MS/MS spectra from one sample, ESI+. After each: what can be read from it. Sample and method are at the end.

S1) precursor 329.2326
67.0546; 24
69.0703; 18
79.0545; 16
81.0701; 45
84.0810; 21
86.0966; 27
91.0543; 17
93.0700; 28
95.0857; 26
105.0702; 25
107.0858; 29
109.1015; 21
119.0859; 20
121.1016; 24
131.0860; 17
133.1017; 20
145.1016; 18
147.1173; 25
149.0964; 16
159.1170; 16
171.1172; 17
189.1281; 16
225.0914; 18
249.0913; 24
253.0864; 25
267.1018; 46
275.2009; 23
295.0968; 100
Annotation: Mass differences fit 3 H2O to 275.2009. Fragments with one fitting formula: 119.0859 C9H11+, 109.1015 C8H13+, 107.0858 C8H11+, 105.0702 C8H9+, 95.0857 C7H11+, 93.0700 C7H9+, 91.0543 C7H7+, 86.0966 C5H12N+, 84.0810 C5H10N+, 81.0701 C6H9+, 79.0545 C6H7+, 69.0703 C5H9+, 67.0546 C5H7+. tR 172 s.

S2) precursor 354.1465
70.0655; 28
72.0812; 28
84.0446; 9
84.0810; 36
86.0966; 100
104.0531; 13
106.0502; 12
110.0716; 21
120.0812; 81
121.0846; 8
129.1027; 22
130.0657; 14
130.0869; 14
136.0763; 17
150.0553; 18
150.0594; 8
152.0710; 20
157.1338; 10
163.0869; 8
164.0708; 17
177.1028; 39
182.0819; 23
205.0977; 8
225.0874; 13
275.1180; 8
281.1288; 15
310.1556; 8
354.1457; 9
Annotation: Ranked ion formulas (unconfirmed): C16H21FN3O5+ (score 0.85, explains 92%). Top candidate: [M+H]+ of C16H20FN3O5. If C16H21FN3O5+: main product ions: 225.0874 C10H13N2O4+, 205.0977 C11H13N2O2+, 177.1028 C10H13N2O+, 164.0708 C9H10NO2+, 163.0869 C9H11N2O+, 157.1338 C8H17N2O+, 152.0710 C8H10NO2+, 150.0553 C8H8NO2+, 130.0869 C6H12NO2+, 129.1027 C6H13N2O+, 120.0812 C8H10N+, 110.0716 C5H8N3+, 106.0502 C3H8NO3+, 86.0966 C5H12N+, 84.0810 C5H10N+, 84.0446 C4H6NO+, 72.0812 C4H10N+, 70.0655 C4H8N+. tR 129 s.

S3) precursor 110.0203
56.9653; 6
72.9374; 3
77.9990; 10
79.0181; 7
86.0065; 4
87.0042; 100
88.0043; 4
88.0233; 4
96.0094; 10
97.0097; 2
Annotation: Likely magnesium adduct ion: MgC2H7O2Na+. tR 106 s.

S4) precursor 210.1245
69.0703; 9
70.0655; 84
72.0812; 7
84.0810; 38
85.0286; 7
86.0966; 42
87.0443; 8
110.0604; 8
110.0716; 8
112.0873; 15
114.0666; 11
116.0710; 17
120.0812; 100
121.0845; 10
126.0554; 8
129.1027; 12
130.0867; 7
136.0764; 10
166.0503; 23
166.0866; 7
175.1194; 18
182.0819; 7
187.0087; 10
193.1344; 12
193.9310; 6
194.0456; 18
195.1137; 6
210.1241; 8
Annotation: Best ion formula, uncertain: C10H16N3O2+. tR 71 s.
Peaks: 210.1241 C10H16N3O2+ precursor; 166.0866 C9H12NO2+ (loss of CH4N2); 136.0764 C8H10NO+ (loss of C2H6N2O); 130.0867 C6H12NO2+ (loss of C4H4N2); 129.1027 C6H13N2O+ (loss of C4H3NO); 126.0554 C6H8NO2+ (loss of C4H8N2); 120.0812 C8H10N+ (loss of C2H6N2O2); 116.0710 C5H10NO2+ (loss of C5H6N2); 114.0666 C4H8N3O+ (loss of C6H8O); 112.0873 C5H10N3+ (loss of C5H6O2); 110.0716 C5H8N3+; 110.0604 C6H8NO+; 87.0443 C4H7O2+; 86.0966 C5H12N+; 85.0286 C4H5O2+; 84.0810 C5H10N+; 72.0812 C4H10N+; 70.0655 C4H8N+; 69.0703 C5H9+

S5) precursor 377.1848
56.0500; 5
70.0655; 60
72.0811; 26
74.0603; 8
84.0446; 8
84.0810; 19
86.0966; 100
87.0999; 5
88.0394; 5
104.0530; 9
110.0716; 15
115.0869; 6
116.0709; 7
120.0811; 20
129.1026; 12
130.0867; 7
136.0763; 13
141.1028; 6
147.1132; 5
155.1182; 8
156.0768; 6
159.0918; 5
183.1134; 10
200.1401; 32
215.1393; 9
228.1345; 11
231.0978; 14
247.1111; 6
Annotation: Tentatively Ile-Asn-Met, CCC(C)C(N)C(=O)NC(CC(N)=O)C(=O)NC(CCSC)C(=O)O or a related isomer (C15H28N4O5S, [M+H]+). tR 106 s.
Peaks: 247.1111 C10H19N2O3S+; 231.0978 C9H15N2O5+; 228.1345 C10H18N3O3+; 215.1393 C10H19N2O3+; 200.1401 C9H18N3O2+; 183.1134 C9H15N2O2+; 159.0918 C10H11N2+; 156.0768 C6H10N3O2+; 155.1182 C8H15N2O+; 147.1132 C6H15N2O2+; 141.1028 C7H13N2O+; 136.0763 C8H10NO+; 130.0867 C6H12NO2+; 129.1026 C6H13N2O+; 120.0811 C8H10N+; 116.0709 C5H10NO2+; 115.0869 C5H11N2O+; 110.0716 C5H8N3+; 104.0530 C4H10NS+; 88.0394 C3H6NO2+; 86.0966 C5H12N+; 84.0810 C5H10N+; 84.0446 C4H6NO+; 74.0603 C3H8NO+; 72.0811 C4H10N+; 70.0655 C4H8N+; 56.0500 C3H6N+

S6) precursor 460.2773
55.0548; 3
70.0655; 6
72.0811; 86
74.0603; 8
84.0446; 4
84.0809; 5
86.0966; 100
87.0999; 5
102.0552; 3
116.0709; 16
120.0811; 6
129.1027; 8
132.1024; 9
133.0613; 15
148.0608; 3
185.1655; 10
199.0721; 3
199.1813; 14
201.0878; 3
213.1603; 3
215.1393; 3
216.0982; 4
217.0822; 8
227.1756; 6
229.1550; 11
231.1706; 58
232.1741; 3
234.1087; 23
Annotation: Best ion formula, uncertain: C20H38N5O7+. tR 53 s.
Peaks: 234.1087 C8H16N3O5+; 231.1706 C11H23N2O3+; 229.1550 C11H21N2O3+; 227.1756 C12H23N2O2+; 217.0822 C8H13N2O5+; 199.1813 C11H23N2O+; 185.1655 C10H21N2O+; 133.0613 C4H9N2O3+; 132.1024 C6H14NO2+; 129.1027 C6H13N2O+; 120.0811 C8H10N+; 116.0709 C5H10NO2+; 86.0966 C5H12N+; 84.0809 C5H10N+; 84.0446 C4H6NO+; 74.0603 C3H8NO+; 72.0811 C4H10N+; 70.0655 C4H8N+

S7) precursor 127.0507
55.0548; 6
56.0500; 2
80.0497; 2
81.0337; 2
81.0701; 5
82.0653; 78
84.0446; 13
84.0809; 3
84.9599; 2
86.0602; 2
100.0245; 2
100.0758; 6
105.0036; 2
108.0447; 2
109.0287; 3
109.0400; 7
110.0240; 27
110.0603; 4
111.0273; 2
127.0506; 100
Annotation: C5H7N2O2+; most likely C5H6N2O2 as [M+H]+. No structure assigned. tR 60 s.

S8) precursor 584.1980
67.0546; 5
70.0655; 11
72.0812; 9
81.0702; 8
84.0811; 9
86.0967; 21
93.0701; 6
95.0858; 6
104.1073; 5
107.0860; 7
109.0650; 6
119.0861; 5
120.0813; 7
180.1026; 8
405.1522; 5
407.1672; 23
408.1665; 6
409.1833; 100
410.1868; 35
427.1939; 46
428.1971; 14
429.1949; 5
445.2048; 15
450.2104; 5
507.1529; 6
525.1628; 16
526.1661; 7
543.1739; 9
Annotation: Fragments with one fitting formula: 120.0813 C8H10N+, 109.0650 C7H9O+, 107.0860 C8H11+, 104.1073 C5H14NO+, 95.0858 C7H11+, 93.0701 C7H9+, 86.0967 C5H12N+, 84.0811 C5H10N+, 81.0702 C6H9+, 72.0812 C4H10N+, 70.0655 C4H8N+, 67.0546 C5H7+. tR 222 s.

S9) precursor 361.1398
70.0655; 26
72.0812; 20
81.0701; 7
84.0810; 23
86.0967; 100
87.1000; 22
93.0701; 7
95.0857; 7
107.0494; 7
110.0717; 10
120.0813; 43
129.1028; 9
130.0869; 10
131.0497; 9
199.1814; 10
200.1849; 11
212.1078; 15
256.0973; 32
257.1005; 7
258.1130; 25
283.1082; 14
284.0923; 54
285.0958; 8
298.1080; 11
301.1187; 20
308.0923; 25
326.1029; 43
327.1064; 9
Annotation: Mass differences fit H2O + NH3 to 326.1029, C2H4O2 to 301.1187. Ranked ion formulas (unconfirmed): C18H21N2O6+ (score 0.69, explains 82%). Top candidate: [M+H]+ of C18H20N2O6. If C18H21N2O6+: peaks explained: 326.1029 C18H16NO5+, 308.0923 C18H14NO4+, 301.1187 C16H17N2O4+, 298.1080 C17H16NO4+, 284.0923 C16H14NO4+, 283.1082 C16H15N2O3+, 258.1130 C15H16NO3+, 256.0973 C15H14NO3+, 212.1078 C14H14NO+, 131.0497 C9H7O+, 130.0869 C6H12NO2+, 129.1028 C6H13N2O+, 120.0813 C8H10N+, 107.0494 C7H7O+, 95.0857 C7H11+, 93.0701 C7H9+, 86.0967 C5H12N+, 84.0810 C5H10N+, 81.0701 C6H9+, 72.0812 C4H10N+, 70.0655 C4H8N+. tR 149 s.

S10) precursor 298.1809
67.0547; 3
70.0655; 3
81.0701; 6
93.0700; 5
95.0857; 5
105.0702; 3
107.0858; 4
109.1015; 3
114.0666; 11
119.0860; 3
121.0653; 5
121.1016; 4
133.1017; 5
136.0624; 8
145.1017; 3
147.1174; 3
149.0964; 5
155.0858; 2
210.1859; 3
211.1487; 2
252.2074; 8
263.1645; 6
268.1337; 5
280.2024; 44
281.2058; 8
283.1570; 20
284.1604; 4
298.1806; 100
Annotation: Fragments with one fitting formula: 155.0858 C12H11+, 149.0964 C10H13O+, 147.1174 C11H15+, 145.1017 C11H13+, 136.0624 C5H6N5+, 133.1017 C10H13+, 121.0653 C8H9O+, 119.0860 C9H11+, 109.1015 C8H13+, 107.0858 C8H11+, 105.0702 C8H9+, 95.0857 C7H11+, 93.0700 C7H9+, 81.0701 C6H9+, 70.0655 C4H8N+, 67.0547 C5H7+. tR 190 s.

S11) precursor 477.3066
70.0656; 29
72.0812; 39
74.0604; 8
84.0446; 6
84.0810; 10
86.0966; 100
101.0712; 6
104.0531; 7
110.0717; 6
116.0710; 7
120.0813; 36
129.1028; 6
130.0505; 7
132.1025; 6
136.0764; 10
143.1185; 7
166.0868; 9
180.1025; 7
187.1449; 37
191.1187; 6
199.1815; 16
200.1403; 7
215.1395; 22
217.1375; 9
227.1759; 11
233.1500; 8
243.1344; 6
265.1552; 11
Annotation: C25H41N4O5+; most likely C25H40N4O5 as [M+H]+. No structure assigned. tR 158 s.
Peaks: 265.1552 C14H21N2O3+; 243.1344 C11H19N2O4+; 233.1500 C10H21N2O4+; 227.1759 C12H23N2O2+; 215.1395 C10H19N2O3+; 200.1403 C9H18N3O2+; 199.1815 C11H23N2O+; 191.1187 C11H15N2O+; 187.1449 C9H19N2O2+; 180.1025 C10H14NO2+; 166.0868 C9H12NO2+; 143.1185 C7H15N2O+; 136.0764 C8H10NO+; 132.1025 C6H14NO2+; 130.0505 C5H8NO3+; 129.1028 C6H13N2O+; 120.0813 C8H10N+; 116.0710 C5H10NO2+; 110.0717 C5H8N3+; 101.0712 C4H9N2O+; 86.0966 C5H12N+; 84.0810 C5H10N+; 84.0446 C4H6NO+; 74.0604 C3H8NO+; 72.0812 C4H10N+; 70.0656 C4H8N+

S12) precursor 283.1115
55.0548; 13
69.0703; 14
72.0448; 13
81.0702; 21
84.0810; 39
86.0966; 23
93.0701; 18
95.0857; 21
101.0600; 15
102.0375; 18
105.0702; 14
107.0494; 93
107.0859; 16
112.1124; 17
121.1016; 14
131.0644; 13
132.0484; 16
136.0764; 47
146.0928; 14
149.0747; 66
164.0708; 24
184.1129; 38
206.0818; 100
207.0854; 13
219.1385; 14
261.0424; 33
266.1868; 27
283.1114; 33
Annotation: C13H19N2O3S+; most likely C13H18N2O3S as [M+H]+. No structure assigned. This scan alone may not settle the call. tR 163 s.
Peaks: 283.1114 C13H19N2O3S+ precursor; 206.0818 C11H12NO3+ (loss of C2H7NS); 184.1129 C13H14N+ (loss of H5NO3S); 164.0708 C9H10NO2+; 149.0747 C5H13N2OS+; 136.0764 C8H10NO+; 132.0484 C5H10NOS+; 131.0644 C5H11N2S+; 112.1124 C7H14N+; 107.0859 C8H11+; 107.0494 C7H7O+; 105.0702 C8H9+; 102.0375 C4H8NS+; 101.0600 C5H9O2+; 95.0857 C7H11+; 93.0701 C7H9+; 86.0966 C5H12N+; 84.0810 C5H10N+; 81.0702 C6H9+; 72.0448 C3H6NO+; 69.0703 C5H9+; 55.0548 C4H7+
Ranked candidates for C13H18N2O3S [M+H]+: 12% O=C(CCNC(=O)Cc1ccc(O)cc1)NCCS (in silico); 88% other

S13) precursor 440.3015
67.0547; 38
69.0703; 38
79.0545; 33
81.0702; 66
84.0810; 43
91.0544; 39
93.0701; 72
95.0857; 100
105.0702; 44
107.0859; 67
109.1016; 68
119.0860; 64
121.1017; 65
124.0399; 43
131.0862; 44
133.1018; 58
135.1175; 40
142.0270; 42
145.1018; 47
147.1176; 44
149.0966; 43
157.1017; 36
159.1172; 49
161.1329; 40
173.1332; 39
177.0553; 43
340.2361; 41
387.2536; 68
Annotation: Best ion formula, uncertain: C24H42NO6+. tR 232 s.
Peaks: 387.2536 C24H35O4+ (loss of 2 H2O + NH3); 177.0553 C10H9O3+; 173.1332 C13H17+; 161.1329 C12H17+; 159.1172 C12H15+; 157.1017 C12H13+; 149.0966 C10H13O+; 147.1176 C11H15+; 145.1018 C11H13+; 142.0270 C6H6O4+•; 135.1175 C10H15+; 133.1018 C10H13+; 131.0862 C10H11+; 119.0860 C9H11+; 109.1016 C8H13+; 107.0859 C8H11+; 105.0702 C8H9+; 95.0857 C7H11+; 93.0701 C7H9+; 91.0544 C7H7+; 81.0702 C6H9+; 79.0545 C6H7+; 69.0703 C5H9+; 67.0547 C5H7+

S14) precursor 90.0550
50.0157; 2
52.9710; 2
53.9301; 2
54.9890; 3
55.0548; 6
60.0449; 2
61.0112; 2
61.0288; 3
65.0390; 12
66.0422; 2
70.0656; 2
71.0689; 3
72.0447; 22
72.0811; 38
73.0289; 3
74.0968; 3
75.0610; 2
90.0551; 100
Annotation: C3H8NO2+; most likely C3H7NO2 as [M+H]+. No structure assigned. tR 230 s.

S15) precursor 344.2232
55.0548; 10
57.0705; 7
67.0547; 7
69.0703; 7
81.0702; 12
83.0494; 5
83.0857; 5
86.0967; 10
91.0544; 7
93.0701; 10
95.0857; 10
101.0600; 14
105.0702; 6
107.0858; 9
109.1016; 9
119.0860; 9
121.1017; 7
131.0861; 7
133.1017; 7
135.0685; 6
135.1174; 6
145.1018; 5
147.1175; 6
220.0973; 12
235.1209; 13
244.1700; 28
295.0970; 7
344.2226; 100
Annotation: Ranked ion formulas (unconfirmed): C21H30NO3+ (score 0.72, explains 96%). Top candidate: [M+H]+ of C21H29NO3. If C21H30NO3+: main product ions: 244.1700 C16H22NO+, 220.0973 C12H14NO3+, 147.1175 C11H15+, 145.1018 C11H13+, 135.1174 C10H15+, 133.1017 C10H13+, 131.0861 C10H11+, 119.0860 C9H11+, 109.1016 C8H13+, 107.0858 C8H11+, 105.0702 C8H9+, 101.0600 C5H9O2+, 95.0857 C7H11+, 93.0701 C7H9+, 91.0544 C7H7+, 86.0967 C5H12N+, 83.0857 C6H11+, 83.0494 C5H7O+, 81.0702 C6H9+, 69.0703 C5H9+, 67.0547 C5H7+, 57.0705 C4H9+, 55.0548 C4H7+. tR 205 s.

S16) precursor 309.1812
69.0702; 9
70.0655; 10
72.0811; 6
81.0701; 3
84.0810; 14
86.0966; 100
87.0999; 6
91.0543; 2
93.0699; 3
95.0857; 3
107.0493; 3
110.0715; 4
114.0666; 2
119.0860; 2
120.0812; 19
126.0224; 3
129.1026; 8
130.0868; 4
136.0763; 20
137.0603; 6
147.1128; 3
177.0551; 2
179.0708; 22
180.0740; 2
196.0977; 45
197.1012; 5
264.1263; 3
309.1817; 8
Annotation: C16H25N2O4+; most likely C16H24N2O4 as [M+H]+. No structure assigned. Class: Carboxylic acids and derivatives. tR 133 s.
Peaks: 309.1817 C16H25N2O4+ precursor; 196.0977 C10H14NO3+; 179.0708 C10H11O3+; 137.0603 C8H9O2+; 136.0763 C8H10NO+; 130.0868 C6H12NO2+; 129.1026 C6H13N2O+; 120.0812 C8H10N+; 86.0966 C5H12N+; 84.0810 C5H10N+; 72.0811 C4H10N+; 70.0655 C4H8N+; 69.0702 C5H9+

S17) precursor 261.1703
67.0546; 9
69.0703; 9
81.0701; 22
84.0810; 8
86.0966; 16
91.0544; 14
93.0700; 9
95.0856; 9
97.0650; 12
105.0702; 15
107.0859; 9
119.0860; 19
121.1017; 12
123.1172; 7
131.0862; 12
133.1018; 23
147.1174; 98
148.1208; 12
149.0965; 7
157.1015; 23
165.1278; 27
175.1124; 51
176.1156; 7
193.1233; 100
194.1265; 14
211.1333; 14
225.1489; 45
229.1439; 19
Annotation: Mass differences fit CH4O to 229.1439, 2 H2O to 225.1489. Fragments with one fitting formula: 123.1172 C9H15+, 97.0650 C6H9O+, 95.0856 C7H11+, 86.0966 C5H12N+, 84.0810 C5H10N+, 81.0701 C6H9+, 69.0703 C5H9+, 67.0546 C5H7+. tR 204 s.

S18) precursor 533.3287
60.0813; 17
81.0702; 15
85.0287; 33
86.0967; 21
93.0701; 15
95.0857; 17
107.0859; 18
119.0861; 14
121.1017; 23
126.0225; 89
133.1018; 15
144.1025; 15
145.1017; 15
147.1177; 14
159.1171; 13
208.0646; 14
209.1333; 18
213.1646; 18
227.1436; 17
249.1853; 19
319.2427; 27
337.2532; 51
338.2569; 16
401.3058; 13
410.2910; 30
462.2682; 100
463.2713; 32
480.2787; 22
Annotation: Fragments with one fitting formula: 159.1171 C12H15+, 147.1177 C11H15+, 145.1017 C11H13+, 144.1025 C7H14NO2+, 133.1018 C10H13+, 119.0861 C9H11+, 107.0859 C8H11+, 95.0857 C7H11+, 93.0701 C7H9+, 86.0967 C5H12N+, 85.0287 C4H5O2+, 81.0702 C6H9+, 60.0813 C3H10N+. tR 213 s.

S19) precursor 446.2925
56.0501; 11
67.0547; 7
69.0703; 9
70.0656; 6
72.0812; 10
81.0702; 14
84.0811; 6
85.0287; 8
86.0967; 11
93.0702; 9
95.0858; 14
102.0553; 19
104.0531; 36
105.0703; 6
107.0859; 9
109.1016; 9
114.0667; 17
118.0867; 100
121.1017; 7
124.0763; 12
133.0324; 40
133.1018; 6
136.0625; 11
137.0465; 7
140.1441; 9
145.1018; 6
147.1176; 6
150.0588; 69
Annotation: C23H44NO5S+; most likely C23H43NO5S as [M+H]+. No structure assigned. Class: Carboxylic acids and derivatives. tR 201 s.
Peaks: 150.0588 C5H12NO2S+; 147.1176 C11H15+; 145.1018 C11H13+; 140.1441 C9H18N+; 133.1018 C10H13+; 133.0324 C5H9O2S+; 124.0763 C7H10NO+; 118.0867 C5H12NO2+; 109.1016 C8H13+; 107.0859 C8H11+; 105.0703 C8H9+; 104.0531 C4H10NS+; 102.0553 C4H8NO2+; 95.0858 C7H11+; 93.0702 C7H9+; 86.0967 C5H12N+; 85.0287 C4H5O2+; 84.0811 C5H10N+; 81.0702 C6H9+; 72.0812 C4H10N+; 70.0656 C4H8N+; 69.0703 C5H9+; 67.0547 C5H7+; 56.0501 C3H6N+

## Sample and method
Source: Mus musculus
MS platform: Q-Exactive
Sample: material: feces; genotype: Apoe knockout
Data set: ApoEKO IHC mousegut
